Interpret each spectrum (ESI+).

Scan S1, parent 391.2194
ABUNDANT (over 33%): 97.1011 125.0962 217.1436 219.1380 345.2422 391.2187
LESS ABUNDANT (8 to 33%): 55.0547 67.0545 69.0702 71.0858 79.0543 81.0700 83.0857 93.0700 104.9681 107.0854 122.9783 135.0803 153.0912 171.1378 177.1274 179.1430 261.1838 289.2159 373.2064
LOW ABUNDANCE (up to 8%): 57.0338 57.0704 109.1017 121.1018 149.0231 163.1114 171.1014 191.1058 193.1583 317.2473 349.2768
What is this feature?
By mass alone: 171.1378 C10H19O2+, 171.1014 C9H15O3+, 153.0912 C9H13O2+, 135.0803 C9H11O+, 125.0962 C8H13O+, 109.1017 C8H13+, 107.0854 C8H11+, 97.1011 C7H13+, 93.0700 C7H9+, 83.0857 C6H11+, 81.0700 C6H9+, 79.0543 C6H7+, 71.0858 C5H11+, 69.0702 C5H9+, 67.0545 C5H7+, 57.0704 C4H9+, 55.0547 C4H7+. Retention time: 510 s.

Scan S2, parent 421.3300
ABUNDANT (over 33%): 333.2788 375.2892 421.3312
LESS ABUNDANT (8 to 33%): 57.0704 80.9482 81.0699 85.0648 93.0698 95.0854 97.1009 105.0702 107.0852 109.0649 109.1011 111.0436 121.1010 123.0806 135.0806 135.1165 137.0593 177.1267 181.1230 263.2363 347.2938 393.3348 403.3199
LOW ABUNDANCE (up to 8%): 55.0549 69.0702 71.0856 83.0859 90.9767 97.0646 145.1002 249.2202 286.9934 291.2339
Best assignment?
Tentative composition C24H46NaO4+. This ion alone may not settle the call. Confidence 0.57. Retention time: 508 s.
Fragment ions: m/z 421.3312 C24H46NaO4+ (precursor) | m/z 393.3348 C23H46NaO3+ (CO lost) | m/z 347.2938 C23H39O2+ (CH7NaO2 lost) | m/z 333.2788 C22H37O2+ (C2H9NaO2 lost) | m/z 263.2363 C18H31O+ | m/z 181.1230 C11H17O2+ | m/z 177.1267 C12H17O+ | m/z 137.0593 C8H9O2+ | m/z 135.1165 C10H15+ | m/z 135.0806 C9H11O+ | m/z 123.0806 C8H11O+ | m/z 121.1010 C9H13+ | m/z 111.0436 C6H7O2+ | m/z 109.1011 C8H13+ | m/z 109.0649 C7H9O+ | m/z 107.0852 C8H11+ | m/z 105.0702 C8H9+ | m/z 97.1009 C7H13+ | m/z 97.0646 C6H9O+ | m/z 95.0854 C7H11+ | m/z 93.0698 C7H9+ | m/z 85.0648 C5H9O+ | m/z 83.0859 C6H11+ | m/z 81.0699 C6H9+ | m/z 71.0856 C5H11+ | m/z 69.0702 C5H9+ | m/z 57.0704 C4H9+ | m/z 55.0549 C4H7+

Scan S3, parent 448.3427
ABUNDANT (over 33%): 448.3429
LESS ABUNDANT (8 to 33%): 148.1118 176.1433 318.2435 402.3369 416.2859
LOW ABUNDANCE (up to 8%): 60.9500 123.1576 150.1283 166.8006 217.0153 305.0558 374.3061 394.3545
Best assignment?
Tentative composition C27H46NO4+. Confidence 0.76. Retention time: 510 s.
Fragment ions: m/z 448.3429 C27H46NO4+ (precursor) | m/z 402.3369 C26H44NO2+ (CH2O2 lost) | m/z 374.3061 C24H40NO2+ (C3H6O2 lost) | m/z 318.2435 C20H32NO2+ | m/z 176.1433 C12H18N+ | m/z 150.1283 C10H16N+ | m/z 148.1118 C10H14N+

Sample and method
Source given for the study: environmental samples
MS platform: Q Exactive
Study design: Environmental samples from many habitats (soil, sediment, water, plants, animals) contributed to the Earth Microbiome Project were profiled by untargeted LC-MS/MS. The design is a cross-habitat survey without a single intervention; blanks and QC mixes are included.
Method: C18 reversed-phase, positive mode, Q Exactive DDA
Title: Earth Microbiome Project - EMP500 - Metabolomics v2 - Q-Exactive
